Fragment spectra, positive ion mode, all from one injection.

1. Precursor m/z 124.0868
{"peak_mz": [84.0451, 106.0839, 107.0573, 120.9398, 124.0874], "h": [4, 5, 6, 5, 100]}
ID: Likely formula C6H9N3 ([M+H]+, ion C6H10N3+). Eluted at 9.0 min.

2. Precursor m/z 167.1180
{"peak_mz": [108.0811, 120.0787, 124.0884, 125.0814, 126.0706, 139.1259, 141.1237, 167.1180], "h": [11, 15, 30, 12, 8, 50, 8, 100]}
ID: Best ion formula, uncertain: C9H15N2O+. A better scan would help confirm this. Eluted at 9.0 min.

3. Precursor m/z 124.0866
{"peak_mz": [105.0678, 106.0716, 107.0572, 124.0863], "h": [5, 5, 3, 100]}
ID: Likely formula C6H9N3 ([M+H]+, ion C6H10N3+). Eluted at 9.0 min.

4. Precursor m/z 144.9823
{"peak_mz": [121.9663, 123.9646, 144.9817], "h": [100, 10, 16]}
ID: Likely inorganic or metal-containing ion. (p = 0.80). Eluted at 9.0 min.

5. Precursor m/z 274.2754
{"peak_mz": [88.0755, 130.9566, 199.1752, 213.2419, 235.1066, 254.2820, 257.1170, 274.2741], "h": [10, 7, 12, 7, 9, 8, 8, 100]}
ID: Composition C16H36NO2+; not identified further. A better scan would help confirm this. Eluted at 9.1 min.

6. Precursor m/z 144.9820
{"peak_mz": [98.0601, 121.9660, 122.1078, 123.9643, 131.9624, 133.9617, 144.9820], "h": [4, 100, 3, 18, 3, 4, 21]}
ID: Likely inorganic or metal-containing ion. (p = 0.80). Eluted at 9.1 min.

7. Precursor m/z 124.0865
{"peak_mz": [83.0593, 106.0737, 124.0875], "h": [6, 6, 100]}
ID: Composition C6H10N3+; not identified further. A better scan would help confirm this. Eluted at 9.1 min.

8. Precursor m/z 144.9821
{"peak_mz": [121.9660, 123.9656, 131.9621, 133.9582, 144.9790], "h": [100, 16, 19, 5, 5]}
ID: Likely inorganic or metal-containing ion. (p = 0.80). Eluted at 9.1 min.

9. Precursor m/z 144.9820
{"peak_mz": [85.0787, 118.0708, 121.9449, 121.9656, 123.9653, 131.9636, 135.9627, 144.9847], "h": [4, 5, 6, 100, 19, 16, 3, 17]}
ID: Likely inorganic or metal-containing ion. (p = 0.80). Eluted at 9.1 min.

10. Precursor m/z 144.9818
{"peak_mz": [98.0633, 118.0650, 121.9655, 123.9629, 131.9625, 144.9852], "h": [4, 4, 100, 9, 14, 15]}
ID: Likely inorganic or metal-containing ion. (p = 0.80). Eluted at 9.2 min.

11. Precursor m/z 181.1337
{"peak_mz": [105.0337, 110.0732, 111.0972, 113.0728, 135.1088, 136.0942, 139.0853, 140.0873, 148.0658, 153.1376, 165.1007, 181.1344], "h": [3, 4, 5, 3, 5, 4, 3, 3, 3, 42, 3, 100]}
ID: Losses from the precursor: CO to 153.1376. Likely formula C10H16N2O ([M+H]+, ion C10H17N2O+). (p = 0.82). Eluted at 9.2 min.
Chance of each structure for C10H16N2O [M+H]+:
- 0.08 O=C1CN(C2CC2)CC2CCCN12
- 0.04 2-(3,4-dihydro-2H-pyrrol-4-yl)piperidine-1-carbaldehyde, O=CN1CCCCC1C1C=NCC1
- 0.04 2-(cyclopropylmethyl)-4-propyl-1,4-dihydroimidazol-5-one, CCCC1N=C(CC2CC2)NC1=O
- 0.84 not listed

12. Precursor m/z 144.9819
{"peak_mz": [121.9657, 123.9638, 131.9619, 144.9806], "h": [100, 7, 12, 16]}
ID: Likely inorganic or metal-containing ion. (p = 0.80). Eluted at 9.2 min.

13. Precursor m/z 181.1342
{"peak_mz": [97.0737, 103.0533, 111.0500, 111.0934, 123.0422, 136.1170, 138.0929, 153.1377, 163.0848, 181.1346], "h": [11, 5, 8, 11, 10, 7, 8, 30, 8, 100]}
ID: Best ion formula, uncertain: C10H17N2O+. Eluted at 9.2 min.

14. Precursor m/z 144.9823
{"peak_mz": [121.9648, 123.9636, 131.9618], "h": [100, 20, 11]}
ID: Likely inorganic or metal-containing ion. (p = 0.80). Eluted at 9.2 min.

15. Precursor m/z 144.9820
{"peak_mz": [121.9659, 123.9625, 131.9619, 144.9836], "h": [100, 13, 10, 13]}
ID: Likely inorganic or metal-containing ion. (p = 0.80). Eluted at 9.2 min.

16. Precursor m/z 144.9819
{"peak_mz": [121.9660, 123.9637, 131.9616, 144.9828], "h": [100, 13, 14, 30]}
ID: Likely inorganic or metal-containing ion. (p = 0.80). Eluted at 9.3 min.

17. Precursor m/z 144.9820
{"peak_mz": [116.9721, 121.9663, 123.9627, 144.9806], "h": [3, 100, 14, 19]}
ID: Likely inorganic or metal-containing ion. (p = 0.80). Eluted at 9.3 min.

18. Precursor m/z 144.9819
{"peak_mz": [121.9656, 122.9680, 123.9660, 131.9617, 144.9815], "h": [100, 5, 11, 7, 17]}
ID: Likely inorganic or metal-containing ion. (p = 0.80). Eluted at 9.3 min.

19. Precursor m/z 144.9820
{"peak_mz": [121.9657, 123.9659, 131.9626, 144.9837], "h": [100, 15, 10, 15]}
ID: Likely inorganic or metal-containing ion. (p = 0.80). Eluted at 9.3 min.

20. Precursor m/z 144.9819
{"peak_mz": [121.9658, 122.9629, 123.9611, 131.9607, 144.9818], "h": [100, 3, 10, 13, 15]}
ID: Likely inorganic or metal-containing ion. (p = 0.80). Eluted at 9.3 min.

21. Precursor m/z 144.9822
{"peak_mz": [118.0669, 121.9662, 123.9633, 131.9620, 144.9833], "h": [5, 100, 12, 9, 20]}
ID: Likely inorganic or metal-containing ion. (p = 0.80). Eluted at 9.4 min.

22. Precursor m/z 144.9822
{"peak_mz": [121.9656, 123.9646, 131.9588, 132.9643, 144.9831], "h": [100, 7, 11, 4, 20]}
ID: Likely inorganic or metal-containing ion. (p = 0.80). Eluted at 9.4 min.

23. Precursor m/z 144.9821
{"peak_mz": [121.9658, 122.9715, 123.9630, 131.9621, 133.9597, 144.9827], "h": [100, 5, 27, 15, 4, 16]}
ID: Likely inorganic or metal-containing ion. (p = 0.80). Eluted at 9.4 min.

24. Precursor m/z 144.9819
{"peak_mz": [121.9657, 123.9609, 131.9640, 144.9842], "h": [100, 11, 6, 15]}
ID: Likely inorganic or metal-containing ion. (p = 0.80). Eluted at 9.4 min.

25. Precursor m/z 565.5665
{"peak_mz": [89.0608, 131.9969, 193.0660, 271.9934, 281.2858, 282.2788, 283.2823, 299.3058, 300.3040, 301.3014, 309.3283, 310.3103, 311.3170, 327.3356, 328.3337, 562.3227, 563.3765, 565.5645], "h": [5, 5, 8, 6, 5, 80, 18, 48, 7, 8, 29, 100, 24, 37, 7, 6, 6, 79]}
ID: Likely N-[2-(hexadecanoylamino)ethyl]octadecanamide, CCCCCCCCCCCCCCCCCC(=O)NCCNC(=O)CCCCCCCCCCCCCCC or a close isomer (C36H72N2O2, [M+H]+). (p = 0.70). Eluted at 9.4 min.
Chance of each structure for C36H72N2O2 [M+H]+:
- 0.70 N-[2-(hexadecanoylamino)ethyl]octadecanamide, CCCCCCCCCCCCCCCCCC(=O)NCCNC(=O)CCCCCCCCCCCCCCC
- 0.30 not listed

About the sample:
Species named by the depositors: Homo sapiens
MS platform: maXis
Study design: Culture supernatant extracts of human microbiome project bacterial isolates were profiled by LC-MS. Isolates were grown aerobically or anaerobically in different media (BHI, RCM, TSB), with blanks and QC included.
Strain: Parabacteroides merdae CL03T12C32
Medium: reinforced clostridial medium
Setting: anaerobic
Extract: SPE, 100% methanol elution
Method: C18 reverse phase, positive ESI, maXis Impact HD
Material: culture supernatant
Dataset: HMP cultures full set
Keywords: bacteria, cultures, gut
Accession: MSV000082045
